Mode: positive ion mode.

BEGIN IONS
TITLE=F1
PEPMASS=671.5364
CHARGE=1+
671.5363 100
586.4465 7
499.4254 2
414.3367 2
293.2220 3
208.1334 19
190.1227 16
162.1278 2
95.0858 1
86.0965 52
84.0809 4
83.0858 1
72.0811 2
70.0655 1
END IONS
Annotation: Low-mass fragments fit 86.0965 C5H12N+, 84.0809 C5H10N+. Tentative formulas, best first: C41H71N2O5+ 0.45. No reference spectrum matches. RT = 548 s

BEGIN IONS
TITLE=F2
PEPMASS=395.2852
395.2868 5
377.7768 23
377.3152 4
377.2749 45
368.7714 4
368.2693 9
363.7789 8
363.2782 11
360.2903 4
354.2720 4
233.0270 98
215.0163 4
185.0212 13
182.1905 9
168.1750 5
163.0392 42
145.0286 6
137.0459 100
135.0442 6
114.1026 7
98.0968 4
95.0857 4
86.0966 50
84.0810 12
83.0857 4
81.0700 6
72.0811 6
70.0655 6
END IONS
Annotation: Mass differences fit H2O to 377.2749. Low-mass fragments fit 168.1750 C11H22N+, 137.0459 C5H5N4O+, 114.1026 C5H12N3+, 86.0966 C5H12N+, 84.0810 C5H10N+, 81.0700 C6H9+, 72.0811 C4H10N+, 70.0655 C4H8N+. No confident formula. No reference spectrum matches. RT = 549 s

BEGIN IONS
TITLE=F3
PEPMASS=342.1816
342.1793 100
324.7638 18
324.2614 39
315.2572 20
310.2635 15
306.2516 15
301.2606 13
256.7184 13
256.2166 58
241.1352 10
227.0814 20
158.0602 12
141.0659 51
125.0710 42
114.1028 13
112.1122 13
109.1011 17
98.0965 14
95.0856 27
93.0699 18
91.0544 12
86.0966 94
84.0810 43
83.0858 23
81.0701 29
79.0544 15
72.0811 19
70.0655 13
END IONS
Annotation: Low-mass fragments fit 141.0659 C6H9N2O2+, 125.0710 C6H9N2O+, 114.1028 C5H12N3+, 112.1122 C7H14N+, 109.1011 C8H13+, 98.0965 C6H12N+, 95.0856 C7H11+, 93.0699 C7H9+, 91.0544 C7H7+, 86.0966 C5H12N+, 84.0810 C5H10N+, 83.0858 C6H11+, 81.0701 C6H9+, 79.0544 C6H7+, 72.0811 C4H10N+, 70.0655 C4H8N+. No confident formula. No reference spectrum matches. RT = 551 s

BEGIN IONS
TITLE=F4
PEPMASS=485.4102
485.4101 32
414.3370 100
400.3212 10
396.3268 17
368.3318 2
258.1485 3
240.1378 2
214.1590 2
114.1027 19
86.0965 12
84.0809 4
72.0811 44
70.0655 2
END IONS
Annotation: Ion formula probably C31H53N2O2+. RT = 552 s.
Peaks:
- 485.4101 C31H53N2O2+ precursor
- 414.3370 C27H44NO2+
- 400.3212 C26H42NO2+
- 396.3268 C27H42NO+
- 86.0965 C5H12N+
- 72.0811 C4H10N+

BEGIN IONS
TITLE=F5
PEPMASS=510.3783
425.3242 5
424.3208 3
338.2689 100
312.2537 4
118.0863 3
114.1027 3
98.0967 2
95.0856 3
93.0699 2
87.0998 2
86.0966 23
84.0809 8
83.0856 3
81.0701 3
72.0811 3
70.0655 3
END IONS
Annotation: Tentative formulas, best first: C29H52NO6+ 0.77. Assuming C29H52NO6+: fragments: 338.2689 C20H36NO3+, 86.0966 C5H12N+, 84.0809 C5H10N+. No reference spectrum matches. RT = 552 s

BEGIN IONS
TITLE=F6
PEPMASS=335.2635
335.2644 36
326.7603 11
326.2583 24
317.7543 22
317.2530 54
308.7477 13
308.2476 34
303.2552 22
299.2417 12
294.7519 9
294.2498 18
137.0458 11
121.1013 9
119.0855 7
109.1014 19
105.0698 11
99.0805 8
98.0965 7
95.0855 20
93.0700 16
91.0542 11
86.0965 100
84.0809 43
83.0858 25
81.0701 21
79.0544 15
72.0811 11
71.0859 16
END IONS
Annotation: Mass differences fit H2O to 317.2530, 2 H2O to 299.2417. Low-mass fragments fit 121.1013 C9H13+, 119.0855 C9H11+, 109.1014 C8H13+, 105.0698 C8H9+, 99.0805 C6H11O+, 98.0965 C6H12N+, 95.0855 C7H11+, 93.0700 C7H9+, 91.0542 C7H7+, 86.0965 C5H12N+, 84.0809 C5H10N+, 83.0858 C6H11+, 81.0701 C6H9+, 79.0544 C6H7+, 72.0811 C4H10N+, 71.0859 C5H11+. No confident formula. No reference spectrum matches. RT = 553 s

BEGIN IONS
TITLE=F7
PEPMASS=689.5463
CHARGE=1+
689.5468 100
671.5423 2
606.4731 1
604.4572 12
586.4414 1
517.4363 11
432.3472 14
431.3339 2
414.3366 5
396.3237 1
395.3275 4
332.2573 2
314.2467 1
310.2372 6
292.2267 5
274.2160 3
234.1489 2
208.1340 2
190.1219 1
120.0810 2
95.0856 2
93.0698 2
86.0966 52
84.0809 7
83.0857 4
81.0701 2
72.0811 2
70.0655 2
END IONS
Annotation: Ion formula probably C41H73N2O6+. RT = 554 s.
Peaks:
- 689.5468 C41H73N2O6+ precursor
- 604.4572 C36H62NO6+
- 517.4363 C32H57N2O3+
- 432.3472 C27H46NO3+
- 414.3366 C27H44NO2+
- 395.3275 C23H43N2O3+
- 332.2573 C21H34NO2+
- 310.2372 C18H32NO3+
- 292.2267 C18H30NO2+
- 274.2160 C18H28NO+
- 95.0856 C7H11+
- 86.0966 C5H12N+
- 84.0809 C5H10N+
- 83.0857 C6H11+
- 81.0701 C6H9+
- 70.0655 C4H8N+

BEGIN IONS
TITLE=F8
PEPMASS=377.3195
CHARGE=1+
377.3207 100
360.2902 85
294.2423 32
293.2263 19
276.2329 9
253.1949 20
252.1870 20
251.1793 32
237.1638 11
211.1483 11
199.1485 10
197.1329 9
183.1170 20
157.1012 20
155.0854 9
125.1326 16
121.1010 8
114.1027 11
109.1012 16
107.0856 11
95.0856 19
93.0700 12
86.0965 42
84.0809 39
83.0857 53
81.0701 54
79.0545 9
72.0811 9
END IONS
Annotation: Low-mass fragments fit 157.1012 C12H13+, 155.0854 C12H11+, 125.1326 C9H17+, 121.1010 C9H13+, 114.1027 C5H12N3+, 109.1012 C8H13+, 107.0856 C8H11+, 95.0856 C7H11+, 93.0700 C7H9+, 86.0965 C5H12N+, 84.0809 C5H10N+, 83.0857 C6H11+, 81.0701 C6H9+, 79.0545 C6H7+, 72.0811 C4H10N+. No confident formula. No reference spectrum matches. RT = 554 s

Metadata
Source: Ampelomyces
Acquired on: Q Exactive
Extract: methanol-water (1:1)
Method: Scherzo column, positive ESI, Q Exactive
Time: 24 h
Material: fungal Mycelia
Dataset: Tomato Endophyte Positive Mode
